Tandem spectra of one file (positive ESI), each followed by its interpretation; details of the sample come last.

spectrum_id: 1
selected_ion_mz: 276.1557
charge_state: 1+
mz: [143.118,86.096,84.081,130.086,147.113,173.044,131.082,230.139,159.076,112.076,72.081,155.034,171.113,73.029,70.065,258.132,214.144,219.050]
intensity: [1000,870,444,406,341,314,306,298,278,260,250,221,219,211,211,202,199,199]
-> C11H22N3O5+; most likely C11H21N3O5 as [M+H]+. No structure assigned. A better scan would help confirm this. Elutes at 31 s.
Chance of each structure for C11H21N3O5 [M+H]+: Ser-Gly-Leu, CC(C)CC(NC(=O)CNC(=O)C(N)CO)C(=O)O 0.15; Ser-Gly-Ile, CCC(C)C(NC(=O)CNC(=O)C(N)CO)C(=O)O 0.06; none of these 0.79
Fragment ions: 70.065: C4H8N+; 72.081: C4H10N+; 73.029: C3H5O2+; 84.081: C5H10N+; 86.096: C5H12N+; 112.076: C6H10NO+; 130.086: C6H12NO2+; 131.082: C5H11N2O2+; 143.118: C7H15N2O+; 147.113: C6H15N2O2+; 159.076: C6H11N2O3+; 171.113: C8H15N2O2+; 173.044: C7H9O5+

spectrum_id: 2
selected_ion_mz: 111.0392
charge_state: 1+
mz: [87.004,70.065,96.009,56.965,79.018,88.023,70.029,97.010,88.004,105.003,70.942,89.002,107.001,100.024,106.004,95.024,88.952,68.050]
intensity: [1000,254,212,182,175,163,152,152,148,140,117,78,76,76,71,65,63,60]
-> No confident match or formula. Elutes at 42 s.

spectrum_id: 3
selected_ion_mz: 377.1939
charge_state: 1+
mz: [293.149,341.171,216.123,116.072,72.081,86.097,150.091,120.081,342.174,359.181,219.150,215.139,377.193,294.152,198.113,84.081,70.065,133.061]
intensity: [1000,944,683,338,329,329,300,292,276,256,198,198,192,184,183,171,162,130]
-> C16H29N2O8+; most likely C16H28N2O8 as [M+H]+. No structure assigned. Class: Carboxylic acids and derivatives. Elutes at 46 s.
Chance of each structure for C16H28N2O8 [M+H]+: CC(C)C(NCC(=O)C(O)C(O)C(O)CO)C(=O)N1CCCC1C(=O)O (in silico) 0.09; CC(C)C(NCC1(O)OC(CO)C(O)C1O)C(=O)N1CCCC1C(=O)O (in silico) 0.05; none of these 0.86
Fragment ions: 70.065: C4H8N+; 72.081: C4H10N+; 84.081: C5H10N+; 86.097: C5H12N+; 120.081: C8H10N+; 133.061: C4H9N2O3+; 150.091: C9H12NO+; 198.113: C10H16NO3+; 215.139: C10H19N2O3+; 216.123: C10H18NO4+; 219.150: C13H19N2O+; 293.149: C15H21N2O4+; 341.171: C16H25N2O6+; 359.181: C16H27N2O7+; 377.193: C16H29N2O8+ (precursor)

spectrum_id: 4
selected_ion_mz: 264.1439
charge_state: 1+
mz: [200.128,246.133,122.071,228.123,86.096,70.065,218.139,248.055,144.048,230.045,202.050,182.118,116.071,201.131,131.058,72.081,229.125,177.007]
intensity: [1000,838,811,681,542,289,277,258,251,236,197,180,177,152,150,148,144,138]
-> Best ion formula, uncertain: C11H22NO6+. Elutes at 46 s.
Fragment ions: 70.065: C4H8N+; 72.081: C4H10N+; 86.096: C5H12N+; 116.071: C5H10NO2+; 182.118: C10H16NO2+; 200.128: C10H18NO3+; 218.139: C10H20NO4+; 228.123: C11H18NO4+; 246.133: C11H20NO5+

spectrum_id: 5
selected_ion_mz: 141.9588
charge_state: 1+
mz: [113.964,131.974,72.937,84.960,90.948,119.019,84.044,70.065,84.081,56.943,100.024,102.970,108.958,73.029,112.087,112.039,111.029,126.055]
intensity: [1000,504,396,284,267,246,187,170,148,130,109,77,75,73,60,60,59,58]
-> Likely iron adduct ion: FeC3H4NO2+. Elutes at 17 s.

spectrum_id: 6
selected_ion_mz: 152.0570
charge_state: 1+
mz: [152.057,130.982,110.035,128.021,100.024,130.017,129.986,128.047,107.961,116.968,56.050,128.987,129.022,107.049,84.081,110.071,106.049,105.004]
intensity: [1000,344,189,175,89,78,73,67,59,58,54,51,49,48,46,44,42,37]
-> Composition C5H6N5O+; not identified further. Elutes at 50 s.

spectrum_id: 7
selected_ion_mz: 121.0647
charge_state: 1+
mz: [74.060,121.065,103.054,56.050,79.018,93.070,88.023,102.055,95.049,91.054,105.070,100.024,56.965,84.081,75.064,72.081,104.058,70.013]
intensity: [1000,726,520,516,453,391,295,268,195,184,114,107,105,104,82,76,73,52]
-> Mass differences fit H2O to 103.054, CO to 93.070, CH2O to 91.054, C3H6 to 79.018. Fragments with one fitting formula: 105.070 C8H9+, 103.054 C8H7+, 93.070 C7H9+, 91.054 C7H7+, 79.018 C5H3O+, 72.081 C4H10N+. Commonly read as 91.054 (benzyl or tropylium), though other structures fit. Elutes at 42 s.

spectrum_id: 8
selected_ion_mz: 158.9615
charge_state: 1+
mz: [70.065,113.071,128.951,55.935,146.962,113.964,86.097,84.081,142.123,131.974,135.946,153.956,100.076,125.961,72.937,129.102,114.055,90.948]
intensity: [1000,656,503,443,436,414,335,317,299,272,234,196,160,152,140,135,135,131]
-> Likely iron adduct ion: FeC3H5NO3+. Elutes at 41 s.

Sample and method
Organism: Mus musculus
MS platform: Q-Exactive
Study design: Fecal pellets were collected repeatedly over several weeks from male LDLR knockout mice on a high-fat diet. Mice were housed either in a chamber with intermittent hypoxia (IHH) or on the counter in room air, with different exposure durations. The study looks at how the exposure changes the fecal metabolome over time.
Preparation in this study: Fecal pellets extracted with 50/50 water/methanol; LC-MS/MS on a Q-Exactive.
Run details: medium: high-fat diet; dose: 8 weeks; material: feces; cage: 4; treatment: room air control; extract: 50/50 water/methanol; genotype: LDLR knockout; setting: On counter; time: collection 9; latitude and longitude as deposited: 32.84 N, 117.26 W
Data set: Mouse Fecal Metabolites
